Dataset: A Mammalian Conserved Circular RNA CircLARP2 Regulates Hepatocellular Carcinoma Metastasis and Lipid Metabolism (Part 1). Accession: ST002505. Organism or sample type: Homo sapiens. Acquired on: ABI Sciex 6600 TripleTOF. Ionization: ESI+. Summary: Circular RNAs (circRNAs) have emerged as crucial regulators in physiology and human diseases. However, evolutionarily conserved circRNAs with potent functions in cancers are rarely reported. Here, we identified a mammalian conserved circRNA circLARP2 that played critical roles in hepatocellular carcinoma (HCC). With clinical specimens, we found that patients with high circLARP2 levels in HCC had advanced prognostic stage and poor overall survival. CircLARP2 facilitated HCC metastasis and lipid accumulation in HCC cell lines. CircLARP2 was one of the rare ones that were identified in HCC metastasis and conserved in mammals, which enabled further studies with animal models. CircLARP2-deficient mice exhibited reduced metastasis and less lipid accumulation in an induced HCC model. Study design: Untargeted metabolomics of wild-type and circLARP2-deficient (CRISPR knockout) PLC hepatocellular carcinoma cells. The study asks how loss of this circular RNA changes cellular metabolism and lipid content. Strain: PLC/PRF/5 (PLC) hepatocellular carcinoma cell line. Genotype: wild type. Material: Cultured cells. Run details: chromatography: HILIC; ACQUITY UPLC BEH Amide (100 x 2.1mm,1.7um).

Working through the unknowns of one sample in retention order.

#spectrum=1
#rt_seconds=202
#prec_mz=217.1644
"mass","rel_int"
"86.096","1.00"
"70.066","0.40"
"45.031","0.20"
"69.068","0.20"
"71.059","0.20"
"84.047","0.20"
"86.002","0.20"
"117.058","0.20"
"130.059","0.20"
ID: Candidate ion formulas, none certain: C9H21N4O2+, score 0.41. Fragments with one fitting formula: 86.096 C5H12N+, 71.059 C3H7N2+, 70.066 C4H8N+. Possible markers: 86.096 (leucine or isoleucine immonium), 70.066 (proline immonium). The spectrum may be mixed.

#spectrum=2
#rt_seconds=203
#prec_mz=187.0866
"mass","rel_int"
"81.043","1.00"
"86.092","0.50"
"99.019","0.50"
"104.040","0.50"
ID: Ion formula probably C11H11N2O+. Another ion of the same compound would help confirm this. Some main peaks are unassigned, so the spectrum may be mixed. The spectrum may be mixed.

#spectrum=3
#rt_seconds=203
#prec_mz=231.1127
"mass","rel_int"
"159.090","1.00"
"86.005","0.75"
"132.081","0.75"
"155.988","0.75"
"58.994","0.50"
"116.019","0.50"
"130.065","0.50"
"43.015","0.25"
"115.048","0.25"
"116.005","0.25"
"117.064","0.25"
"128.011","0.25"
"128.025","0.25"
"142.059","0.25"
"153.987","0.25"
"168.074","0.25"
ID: Fragments with one fitting formula: 132.081 C9H10N+, 130.065 C9H8N+. Possible markers: 130.065 (indole methylene).

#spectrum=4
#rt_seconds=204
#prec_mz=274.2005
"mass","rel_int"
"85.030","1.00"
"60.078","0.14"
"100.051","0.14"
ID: Ion formula probably C14H28NO4+. Some main peaks are unassigned, so the spectrum may be mixed.

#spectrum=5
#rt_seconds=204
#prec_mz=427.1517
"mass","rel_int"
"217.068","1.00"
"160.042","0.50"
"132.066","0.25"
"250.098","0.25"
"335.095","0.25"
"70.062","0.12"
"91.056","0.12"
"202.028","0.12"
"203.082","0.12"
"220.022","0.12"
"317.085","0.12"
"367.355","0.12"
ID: Candidate ion formulas, none certain: C19H27N2O7S+, score 0.08.

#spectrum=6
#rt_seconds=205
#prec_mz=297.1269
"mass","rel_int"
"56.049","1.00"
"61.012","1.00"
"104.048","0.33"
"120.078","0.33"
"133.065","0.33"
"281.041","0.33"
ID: [M+H]+ of C14H20N2O3S; probably H-Met-Phe-OH, CSCCC(N)C(=O)NC(Cc1ccccc1)C(=O)O or a near isomer. Likely class: Carboxylic acids and derivatives. Confidence 0.79.
Ranked candidates for C14H20N2O3S [M+H]+: H-Met-Phe-OH, CSCCC(N)C(=O)NC(Cc1ccccc1)C(=O)O: 79%; something else: 21%
Peak formulas, by exact mass: 133.065 C9H9O+; 104.048 C7H6N+; 56.049 C3H6N+

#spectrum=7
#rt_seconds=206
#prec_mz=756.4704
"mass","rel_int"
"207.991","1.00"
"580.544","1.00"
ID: Tentatively the lipid PS 32:1 (C38H72NO10P, [M+Na]+). Another ion of the same compound would help confirm this. Confidence 0.57. The spectrum may be mixed.

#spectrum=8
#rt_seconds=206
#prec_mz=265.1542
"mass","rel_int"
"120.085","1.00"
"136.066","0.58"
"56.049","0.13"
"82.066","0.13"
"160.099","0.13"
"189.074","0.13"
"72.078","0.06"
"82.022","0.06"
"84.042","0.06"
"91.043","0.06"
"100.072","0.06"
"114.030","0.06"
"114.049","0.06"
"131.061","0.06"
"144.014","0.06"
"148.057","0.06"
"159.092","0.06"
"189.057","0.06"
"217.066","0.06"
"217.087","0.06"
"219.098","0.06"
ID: Ion formula probably C14H21N2O3+. This scan alone may not settle the call. Some main peaks are unassigned, so the spectrum may be mixed. The spectrum may be mixed.

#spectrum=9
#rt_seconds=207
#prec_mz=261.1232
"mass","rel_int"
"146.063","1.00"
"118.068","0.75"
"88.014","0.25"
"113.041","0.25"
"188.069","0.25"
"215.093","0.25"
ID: Ion formula probably C14H17N2O3+. Some main peaks are unassigned, so the spectrum may be mixed. The spectrum may be mixed.

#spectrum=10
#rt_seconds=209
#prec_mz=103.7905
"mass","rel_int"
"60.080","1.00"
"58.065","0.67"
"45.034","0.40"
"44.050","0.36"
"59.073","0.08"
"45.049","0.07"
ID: No confident match or formula. The spectrum may be mixed.

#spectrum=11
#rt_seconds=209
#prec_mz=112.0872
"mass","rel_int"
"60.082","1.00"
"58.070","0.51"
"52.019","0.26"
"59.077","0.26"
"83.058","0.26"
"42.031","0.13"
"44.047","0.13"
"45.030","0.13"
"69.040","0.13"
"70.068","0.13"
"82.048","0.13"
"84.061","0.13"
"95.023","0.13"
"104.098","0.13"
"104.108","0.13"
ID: Ion formula probably C5H10N3+. Another ion of the same compound would help confirm this. Some main peaks are unassigned, so the spectrum may be mixed.

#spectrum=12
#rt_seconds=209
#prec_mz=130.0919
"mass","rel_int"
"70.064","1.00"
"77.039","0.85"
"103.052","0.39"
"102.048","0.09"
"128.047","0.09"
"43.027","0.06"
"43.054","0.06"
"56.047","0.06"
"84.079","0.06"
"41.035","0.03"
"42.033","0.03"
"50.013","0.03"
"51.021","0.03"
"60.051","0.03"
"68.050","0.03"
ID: No confident match or formula. The spectrum may be mixed.

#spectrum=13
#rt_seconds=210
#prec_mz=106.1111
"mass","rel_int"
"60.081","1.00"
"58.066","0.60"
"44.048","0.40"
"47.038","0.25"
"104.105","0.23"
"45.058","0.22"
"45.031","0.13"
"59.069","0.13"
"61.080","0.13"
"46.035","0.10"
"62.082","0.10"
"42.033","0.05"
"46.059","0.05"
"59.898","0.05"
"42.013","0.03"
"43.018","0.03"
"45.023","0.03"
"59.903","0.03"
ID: Fragments with one fitting formula: 60.081 C3H10N+. The spectrum may be mixed.

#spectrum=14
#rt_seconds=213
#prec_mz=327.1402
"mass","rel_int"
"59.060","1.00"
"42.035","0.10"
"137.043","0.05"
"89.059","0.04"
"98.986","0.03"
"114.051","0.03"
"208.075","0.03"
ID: Fragments with one fitting formula: 59.060 C2H7N2+, 42.035 C2H4N+.

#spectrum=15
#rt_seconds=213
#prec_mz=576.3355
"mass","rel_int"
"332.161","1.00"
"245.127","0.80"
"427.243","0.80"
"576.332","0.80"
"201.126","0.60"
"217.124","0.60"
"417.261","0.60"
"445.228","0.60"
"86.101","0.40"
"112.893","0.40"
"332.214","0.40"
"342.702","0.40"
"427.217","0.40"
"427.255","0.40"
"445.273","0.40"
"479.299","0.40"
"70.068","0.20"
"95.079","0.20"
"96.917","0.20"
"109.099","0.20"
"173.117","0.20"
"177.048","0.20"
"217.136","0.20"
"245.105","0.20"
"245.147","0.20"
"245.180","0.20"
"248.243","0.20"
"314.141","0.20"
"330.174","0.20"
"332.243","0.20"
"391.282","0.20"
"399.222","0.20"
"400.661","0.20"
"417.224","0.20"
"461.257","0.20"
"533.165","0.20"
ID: Candidate ion formulas, none certain: C32H50NO6S+, score 0.09.

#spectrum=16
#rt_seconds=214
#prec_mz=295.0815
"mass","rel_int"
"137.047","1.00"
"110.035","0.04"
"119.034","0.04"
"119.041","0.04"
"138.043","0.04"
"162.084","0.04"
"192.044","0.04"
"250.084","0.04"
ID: Candidate ion formulas, none certain: C15H11N4O3+, score 0.42.
